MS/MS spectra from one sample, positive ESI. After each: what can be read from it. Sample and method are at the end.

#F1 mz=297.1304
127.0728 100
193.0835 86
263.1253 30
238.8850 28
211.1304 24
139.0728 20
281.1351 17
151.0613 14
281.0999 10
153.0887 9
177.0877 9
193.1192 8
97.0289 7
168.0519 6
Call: Losses from the precursor: C3H2O3 to 211.1304. By mass alone: 97.0289 C5H5O2+. No formula scored well. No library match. tR 2.8 min.

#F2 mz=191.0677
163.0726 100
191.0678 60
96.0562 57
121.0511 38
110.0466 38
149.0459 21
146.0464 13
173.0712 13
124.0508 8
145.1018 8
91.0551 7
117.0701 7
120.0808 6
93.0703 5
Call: Ion formula probably C7H7N6O+. May be an in-source fragment. Estimated probability 0.74. tR 2.9 min.
Peaks: 96.0562 C4H6N3+ | 121.0511 C5H5N4+ | 124.0508 C5H6N3O+ | 146.0464 C6H4N5+ | 149.0459 C6H5N4O+ | 163.0726 C6H7N6+ | 191.0678 C7H7N6O+ (precursor)

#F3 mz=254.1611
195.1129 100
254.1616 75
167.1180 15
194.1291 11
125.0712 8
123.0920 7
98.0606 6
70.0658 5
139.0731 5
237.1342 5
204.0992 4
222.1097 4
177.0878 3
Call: [M+H]+ of C11H19N5O2; a weak lead is Verpacamide A, NC(N)=NCCCC1NC(=O)C2CCCN2C1=O or something close to it. Class: Carboxylic acids and derivatives. Estimated probability 0.58. tR 2.9 min.
Candidates for C11H19N5O2 [M+H]+, with the chance of each: Verpacamide A, NC(N)=NCCCC1NC(=O)C2CCCN2C1=O (58%) | none of these (42%)
Peaks: 70.0658 C4H8N+ | 98.0606 C5H8NO+ | 123.0920 C7H11N2+ | 125.0712 C6H9N2O+ | 167.1180 C9H15N2O+ | 194.1291 C10H16N3O+ | 195.1129 C10H15N2O2+ | 237.1342 C11H17N4O2+ | 254.1616 C11H20N5O2+ (precursor)

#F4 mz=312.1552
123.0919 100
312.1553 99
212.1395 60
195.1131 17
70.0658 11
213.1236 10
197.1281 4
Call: Ranked ion formulas (unconfirmed): C14H22N3O5+ 0.89. If right, neutral C14H21N3O5, [M+H]+. Assuming C14H22N3O5+: fragments: 213.1236 C10H17N2O3+, 212.1395 C10H18N3O2+, 195.1131 C10H15N2O2+, 123.0919 C7H11N2+, 70.0658 C4H8N+. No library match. tR 3.3 min.

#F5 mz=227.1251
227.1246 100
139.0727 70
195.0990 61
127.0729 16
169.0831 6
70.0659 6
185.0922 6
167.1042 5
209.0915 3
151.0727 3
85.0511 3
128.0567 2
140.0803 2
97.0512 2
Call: Ion formula probably C8H15N6O2+. Estimated probability 0.51. tR 3.0 min.
Peaks: 70.0659 C4H8N+ | 167.1042 C6H11N6+ | 195.0990 C7H11N6O+ | 227.1246 C8H15N6O2+ (precursor)

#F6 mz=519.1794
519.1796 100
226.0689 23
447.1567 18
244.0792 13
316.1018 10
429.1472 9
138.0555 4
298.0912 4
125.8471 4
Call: Likely (NAG)(NAM)-None, CC(=O)NC1C(OC2C(CO)OC(O)C(NC(C)=O)C2OC(C)C(=O)O)OC(CO)C(O)C1O (C19H32N2O13, [M+Na]+). Estimated probability 0.73. tR 3.3 min.
Candidates for C19H32N2O13 [M+Na]+, with the chance of each: (NAG)(NAM)-None, CC(=O)NC1C(OC2C(CO)OC(O)C(NC(C)=O)C2OC(C)C(=O)O)OC(CO)C(O)C1O (73%) | CC(=O)NC(C=O)C(OC(C)C(=O)O)C(OC1OC(CO)C(O)C(O)C1NC(C)=O)C(O)CO (10%) | beta-MurNAc-(1->4)-GlcpNAc, CC(=O)NC1C(O)OC(CO)C(OC2OC(CO)C(O)C(OC(C)C(=O)O)C2NC(C)=O)C1O (3%) | none of these (14%)
Peaks: 138.0555 C7H8NO2+ | 226.0689 C8H13NNaO5+ | 244.0792 C8H15NNaO6+ | 298.0912 C11H17NNaO7+ | 316.1018 C11H19NNaO8+ | 519.1796 C19H32N2NaO13+ (precursor)

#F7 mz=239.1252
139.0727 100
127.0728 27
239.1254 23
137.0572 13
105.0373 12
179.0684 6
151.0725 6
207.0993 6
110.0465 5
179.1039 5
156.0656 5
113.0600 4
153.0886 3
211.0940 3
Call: Ranked ion formulas (unconfirmed): C11H20NaO4+ 0.10. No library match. tR 3.2 min.

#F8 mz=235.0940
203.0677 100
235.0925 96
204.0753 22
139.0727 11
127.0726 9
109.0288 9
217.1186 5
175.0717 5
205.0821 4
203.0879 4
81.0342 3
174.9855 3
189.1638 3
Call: Losses from the precursor: CH4O to 203.0677. By mass alone: 109.0288 C6H5O2+. No formula scored well. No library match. tR 2.9 min.

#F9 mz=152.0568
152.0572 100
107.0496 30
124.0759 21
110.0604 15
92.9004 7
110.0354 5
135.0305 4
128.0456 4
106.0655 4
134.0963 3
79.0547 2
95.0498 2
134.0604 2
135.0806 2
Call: Composition C5H6N5O+; not identified further. tR 3.0 min.

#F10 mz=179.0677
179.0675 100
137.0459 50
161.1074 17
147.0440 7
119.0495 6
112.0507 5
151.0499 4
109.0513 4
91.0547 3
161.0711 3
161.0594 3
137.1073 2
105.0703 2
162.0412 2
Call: Ion formula probably C6H7N6O+. Estimated probability 0.81. tR 3.2 min.
Peaks: 109.0513 C4H5N4+ | 112.0507 C4H6N3O+ | 137.0459 C5H5N4O+ | 162.0412 C6H4N5O+ | 179.0675 C6H7N6O+ (precursor)

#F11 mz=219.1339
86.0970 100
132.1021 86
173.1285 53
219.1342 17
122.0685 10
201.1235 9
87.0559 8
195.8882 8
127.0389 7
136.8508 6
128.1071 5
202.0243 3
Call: [M+H]+ of C9H18N2O4; a weak lead is Serylleucine, CC(C)CC(NC(=O)C(N)CO)C(=O)O or something close to it. Class: Carboxylic acids and derivatives. Estimated probability 0.69. tR 3.1 min.
Candidates for C9H18N2O4 [M+H]+, with the chance of each: Serylleucine, CC(C)CC(NC(=O)C(N)CO)C(=O)O (69%) | Ser-Ile, CCC(C)C(NC(=O)C(N)CO)C(=O)O (5%) | none of these (26%)
Peaks: 86.0970 C5H12N+ | 87.0559 C3H7N2O+ | 127.0389 C6H7O3+ | 128.1071 C7H14NO+ | 132.1021 C6H14NO2+ | 173.1285 C8H17N2O2+ | 201.1235 C9H17N2O3+ | 219.1342 C9H19N2O4+ (precursor)

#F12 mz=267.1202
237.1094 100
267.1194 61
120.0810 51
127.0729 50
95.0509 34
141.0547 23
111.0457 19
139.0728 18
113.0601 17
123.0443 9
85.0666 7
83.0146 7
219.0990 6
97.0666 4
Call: Losses from the precursor: CH2O to 237.1094. By mass alone: 141.0547 C7H9O3+, 120.0810 C8H10N+, 113.0601 C6H9O2+. Often a marker: 120.0810 (phenylalanine immonium); isomers are possible. No formula scored well. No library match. tR 2.9 min.

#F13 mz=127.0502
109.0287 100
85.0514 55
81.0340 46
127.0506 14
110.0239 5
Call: Likely formula C5H6N2O2 ([M+H]+, ion C5H7N2O2+). tR 3.0 min.

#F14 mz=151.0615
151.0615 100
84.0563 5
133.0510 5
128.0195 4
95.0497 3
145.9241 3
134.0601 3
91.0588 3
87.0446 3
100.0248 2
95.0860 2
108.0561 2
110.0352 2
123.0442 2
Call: Ion formula probably C6H7N4O+. tR 3.2 min.

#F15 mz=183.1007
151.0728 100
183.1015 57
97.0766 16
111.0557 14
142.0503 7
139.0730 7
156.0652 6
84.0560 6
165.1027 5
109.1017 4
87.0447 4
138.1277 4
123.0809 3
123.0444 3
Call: By mass alone: 111.0557 C5H7N2O+, 84.0560 C3H6N3+. No formula scored well. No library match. tR 3.2 min.

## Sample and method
Organisms in the study include: Fungi, Bacteria, Eukaryota
Preparation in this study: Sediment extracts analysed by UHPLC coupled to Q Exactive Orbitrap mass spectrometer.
Material: ocean sediment
Method: UHPLC Q Exactive Orbitrap
Project: Ocean Sediments
Accession: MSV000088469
